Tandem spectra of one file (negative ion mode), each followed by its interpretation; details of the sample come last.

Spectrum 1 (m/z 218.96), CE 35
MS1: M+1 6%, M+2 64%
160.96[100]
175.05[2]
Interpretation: The ion is C8H5Cl2O3-. A better scan would help confirm this. Observed at 23.9 min.

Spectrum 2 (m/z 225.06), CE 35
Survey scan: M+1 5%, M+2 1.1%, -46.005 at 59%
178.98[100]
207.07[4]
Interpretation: Tentative composition C7H13O8-. Observed at 23.9 min.

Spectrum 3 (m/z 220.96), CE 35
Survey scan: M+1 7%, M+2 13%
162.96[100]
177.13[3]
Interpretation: The ion is C8H5Cl2O3-. The selected precursor is its M+2 isotope peak. Observed at 23.9 min.

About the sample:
Listed for the study as a whole: Jatropha curcas, blank sample
Instrument: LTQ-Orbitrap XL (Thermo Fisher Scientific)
Run details: isolate: KDRI2022_SE15_JC0004; tissue: fruit; organism: Jatropha curcas; dev stage: stage 4
Dataset: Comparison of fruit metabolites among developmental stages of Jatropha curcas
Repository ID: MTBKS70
